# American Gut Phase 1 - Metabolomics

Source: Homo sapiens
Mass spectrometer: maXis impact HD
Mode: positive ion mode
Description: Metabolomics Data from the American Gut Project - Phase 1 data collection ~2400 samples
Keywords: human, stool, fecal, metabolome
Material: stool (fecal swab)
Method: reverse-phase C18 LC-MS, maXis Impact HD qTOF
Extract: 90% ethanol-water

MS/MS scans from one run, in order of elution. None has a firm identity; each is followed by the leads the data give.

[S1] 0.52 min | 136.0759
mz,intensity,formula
82.0433,3,
91.0536,34,C7H7+ loss of CH3NO
92.0593,4,
107.0487,5,C7H7O+ loss of CH3N
108.0801,3,C7H10N+ loss of CO
109.0630,3,
110.0336,3,
115.0852,3,
116.0714,4,
118.0654,17,C8H8N+ loss of H2O
119.0501,23,C8H7O+ loss of NH3
120.0177,4,
136.0756,100,C8H10NO+ (precursor)
Annotation: Composition C8H10NO+; not identified further. A better scan would help confirm this. Confidence 0.98.

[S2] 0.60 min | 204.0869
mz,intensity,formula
84.0291,8,
84.0466,9,
86.0996,24,
97.0319,9,
102.0552,22,C4H8NO2+ loss of C4H6O3
103.0604,6,
114.0671,9,
115.0583,6,
130.0502,100,C5H8NO3+ loss of C3H6O2
131.0567,11,
131.0723,8,
136.9491,6,
144.0671,9,
148.0633,39,
157.0707,6,
158.0819,9,C7H12NO3+ loss of CH2O2
158.1269,10,
185.0944,8,
201.0206,6,
204.0877,20,C8H14NO5+ (precursor)
Annotation: [M+H]+ of C8H13NO5; a weak lead is 2-(propanoylamino)pentanedioic acid, CCC(=O)NC(CCC(=O)O)C(=O)O or something close to it. Class: Carboxylic acids and derivatives. A better scan would help confirm this. Confidence 0.55.
Candidates for C8H13NO5 [M+H]+, with the chance of each: 2-(propanoylamino)pentanedioic acid, CCC(=O)NC(CCC(=O)O)C(=O)O (0.38); other (0.62)

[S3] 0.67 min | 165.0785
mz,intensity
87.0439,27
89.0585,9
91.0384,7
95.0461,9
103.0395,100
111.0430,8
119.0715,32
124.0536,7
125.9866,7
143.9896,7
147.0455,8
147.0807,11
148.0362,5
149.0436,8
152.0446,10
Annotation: Formula: undetermined. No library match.

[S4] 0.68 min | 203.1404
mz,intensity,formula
84.0448,20,C4H6NO+ loss of C5H13NO2
86.0978,32,
88.9943,6,
102.0574,12,
115.0292,10,
129.0411,7,
130.0494,100,C5H8NO3+ loss of C4H11N
146.0380,8,
148.0600,37,
158.0816,10,C7H12NO3+ loss of C2H7N
158.1142,8,
167.0770,8,
179.9863,5,
201.0351,6,
203.1407,7,C9H19N2O3+ (precursor)
Annotation: Likely formula C9H18N2O3 ([M+H]+, ion C9H19N2O3+). Class: Carboxylic acids and derivatives. A better scan would help confirm this. Confidence 0.79.

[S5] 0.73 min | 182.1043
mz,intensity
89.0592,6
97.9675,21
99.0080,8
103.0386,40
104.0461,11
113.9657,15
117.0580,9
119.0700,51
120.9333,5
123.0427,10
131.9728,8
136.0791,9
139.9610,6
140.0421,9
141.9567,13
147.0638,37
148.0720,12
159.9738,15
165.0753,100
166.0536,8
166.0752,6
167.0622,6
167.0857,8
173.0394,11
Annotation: Formula: undetermined. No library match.

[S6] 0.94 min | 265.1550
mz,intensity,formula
100.0777,23,
101.0814,6,
101.9237,3,
119.0078,5,
120.0802,68,C8H10N+ loss of C6H11NO3
121.0851,8,
133.0883,4,
143.0921,4,
147.0122,3,
149.0658,5,
166.0871,100,C9H12NO2+ loss of C5H9NO
167.0921,8,
200.0047,4,
217.1022,3,
219.0772,3,
219.1097,4,
231.0450,4,
243.0298,4,
Annotation: Tentative composition C14H21N2O3+. Another ion of the same compound would help confirm this. Confidence 0.60.

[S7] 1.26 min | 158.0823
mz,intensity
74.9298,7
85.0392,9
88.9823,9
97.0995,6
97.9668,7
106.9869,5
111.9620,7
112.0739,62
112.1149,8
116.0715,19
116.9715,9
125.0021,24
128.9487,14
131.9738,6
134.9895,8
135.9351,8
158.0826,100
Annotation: Losses from the precursor: C2H2O to 116.0715. Formula: undetermined. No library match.

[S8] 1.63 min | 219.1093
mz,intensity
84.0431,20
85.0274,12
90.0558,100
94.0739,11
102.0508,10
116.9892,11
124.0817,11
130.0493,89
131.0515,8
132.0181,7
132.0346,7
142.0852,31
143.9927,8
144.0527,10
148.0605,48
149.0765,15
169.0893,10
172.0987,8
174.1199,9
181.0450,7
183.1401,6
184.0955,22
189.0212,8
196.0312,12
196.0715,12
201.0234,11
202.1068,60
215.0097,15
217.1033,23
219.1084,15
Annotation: By mass alone: 130.0493 C5H8NO3+, 90.0558 C3H8NO2+. Formula: undetermined. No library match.
